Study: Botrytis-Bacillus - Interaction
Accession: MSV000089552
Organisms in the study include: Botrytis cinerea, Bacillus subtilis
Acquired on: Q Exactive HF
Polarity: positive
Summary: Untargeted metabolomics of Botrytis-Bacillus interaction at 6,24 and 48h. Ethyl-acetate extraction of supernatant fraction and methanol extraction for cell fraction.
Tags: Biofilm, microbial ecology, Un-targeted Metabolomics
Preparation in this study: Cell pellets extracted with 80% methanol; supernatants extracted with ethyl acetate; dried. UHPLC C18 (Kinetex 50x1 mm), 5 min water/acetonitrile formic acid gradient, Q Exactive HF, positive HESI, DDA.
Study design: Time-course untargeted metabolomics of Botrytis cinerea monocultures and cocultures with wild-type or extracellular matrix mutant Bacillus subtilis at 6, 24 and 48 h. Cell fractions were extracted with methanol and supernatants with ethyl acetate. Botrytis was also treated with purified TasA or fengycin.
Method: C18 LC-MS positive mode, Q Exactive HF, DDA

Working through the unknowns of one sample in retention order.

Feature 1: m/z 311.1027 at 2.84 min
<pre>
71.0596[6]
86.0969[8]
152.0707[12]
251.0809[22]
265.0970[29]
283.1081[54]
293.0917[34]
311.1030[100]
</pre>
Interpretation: C17H15N2O4+; most likely C17H14N2O4 as [M+H]+. No structure assigned. (p = 0.83).
Peaks: 311.1030 C17H15N2O4+ (precursor) | 283.1081 C16H15N2O3+ (loss of CO) | 265.0970 C16H13N2O2+ (loss of CH2O2) | 152.0707 C8H10NO2+ (loss of C9H5NO2) | 71.0596 C3H7N2+

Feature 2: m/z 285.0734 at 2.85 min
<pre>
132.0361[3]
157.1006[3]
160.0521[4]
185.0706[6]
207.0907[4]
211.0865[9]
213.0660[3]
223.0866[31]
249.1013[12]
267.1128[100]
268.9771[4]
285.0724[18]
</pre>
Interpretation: Ion formula C14H14NaO5+; adduct and structure open. Another ion of the same compound would help confirm this. Some main peaks are unassigned, so the spectrum may be mixed.

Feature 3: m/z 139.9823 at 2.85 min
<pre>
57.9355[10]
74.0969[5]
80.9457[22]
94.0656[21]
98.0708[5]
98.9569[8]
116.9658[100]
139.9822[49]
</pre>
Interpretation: Likely inorganic or metal-containing ion. (p = 0.80)

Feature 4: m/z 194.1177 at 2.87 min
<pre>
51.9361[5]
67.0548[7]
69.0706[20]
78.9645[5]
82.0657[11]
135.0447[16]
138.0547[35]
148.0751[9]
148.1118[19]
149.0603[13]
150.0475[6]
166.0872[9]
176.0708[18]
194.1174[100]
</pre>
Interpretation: C11H16NO2+; most likely C11H15NO2 as [M+H]+. No structure assigned. (p = 0.89).
Peaks: 194.1174 C11H16NO2+ (precursor) | 166.0872 C9H12NO2+ (loss of C2H4) | 149.0603 C9H9O2+ (loss of C2H7N) | 148.1118 C10H14N+ (loss of CH2O2) | 148.0751 C9H10NO+ (loss of C2H6O) | 138.0547 C7H8NO2+ (loss of C4H8) | 135.0447 C8H7O2+ (loss of C3H9N) | 82.0657 C5H8N+ (loss of C6H8O2) | 69.0706 C5H9+ (loss of C6H7NO2) | 67.0548 C5H7+ (loss of C6H9NO2)

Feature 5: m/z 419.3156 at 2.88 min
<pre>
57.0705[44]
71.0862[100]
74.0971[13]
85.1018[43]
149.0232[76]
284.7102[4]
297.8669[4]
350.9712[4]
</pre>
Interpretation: C26H43O4+; most likely C26H42O4 as [M+H]+. No structure assigned. (p = 0.97).
Candidates for C26H42O4 [M+H]+, with the chance of each: Diisononyl phthalate, CC(C)CCCCCCOC(=O)c1ccccc1C(=O)OCCCCCCC(C)C: 30% | Bis(3,5,5-trimethylhexyl) phthalate, CC(CCOC(=O)c1ccccc1C(=O)OCCC(C)CC(C)(C)C)CC(C)(C)C: 5% | bis(2,4-dimethylheptyl) benzene-1,2-dicarboxylate, CCCC(C)CC(C)COC(=O)c1ccccc1C(=O)OCC(C)CC(C)CCC: 3% | none of these: 62%
Peaks: 149.0232 C8H5O3+ | 85.1018 C6H13+ | 71.0862 C5H11+ | 57.0705 C4H9+

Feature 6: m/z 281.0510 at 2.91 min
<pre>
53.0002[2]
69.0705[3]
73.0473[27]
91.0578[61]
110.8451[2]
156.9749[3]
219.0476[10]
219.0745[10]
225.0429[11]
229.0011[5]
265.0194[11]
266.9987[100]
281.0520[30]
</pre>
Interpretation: Likely siloxane background ion. (p = 0.95)

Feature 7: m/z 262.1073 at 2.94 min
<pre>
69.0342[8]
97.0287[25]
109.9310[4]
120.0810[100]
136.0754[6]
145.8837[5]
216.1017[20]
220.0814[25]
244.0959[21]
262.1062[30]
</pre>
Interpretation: C14H16NO4+; most likely C14H15NO4 as [M+H]+. No structure assigned. Class: Carboxylic acids and derivatives. (p = 0.85).
Candidates for C14H15NO4 [M+H]+, with the chance of each: CC(=O)C=CC(=O)NC(Cc1ccccc1)C(=O)O (in silico): 13% | none of these: 87%
Peaks: 262.1062 C14H16NO4+ (precursor) | 216.1017 C13H14NO2+ (loss of CH2O2) | 136.0754 C8H10NO+ (loss of C6H6O3) | 120.0810 C8H10N+ (loss of C6H6O4) | 97.0287 C5H5O2+ (loss of C9H11NO2) | 69.0342 C4H5O+ (loss of C10H11NO3)

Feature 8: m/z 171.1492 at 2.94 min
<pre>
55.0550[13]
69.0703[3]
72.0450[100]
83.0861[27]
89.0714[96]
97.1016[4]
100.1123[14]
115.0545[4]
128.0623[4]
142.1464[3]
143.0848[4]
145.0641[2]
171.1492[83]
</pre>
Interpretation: C9H19N2O+; most likely C9H18N2O as [M+H]+. No structure assigned. (p = 0.89).
Candidates for C9H18N2O [M+H]+, with the chance of each: 3-Cyclohexyl-1,1-dimethylurea, CN(C)C(=O)NC1CCCCC1: 28% | none of these: 72%
Peaks: 171.1492 C9H19N2O+ (precursor) | 100.1123 C6H14N+ (loss of C3H5NO) | 97.1016 C7H13+ (loss of C2H6N2O) | 89.0714 C3H9N2O+ (loss of C6H10) | 83.0861 C6H11+ (loss of C3H8N2O) | 72.0450 C3H6NO+ (loss of C6H13N) | 55.0550 C4H7+ (loss of C5H12N2O)
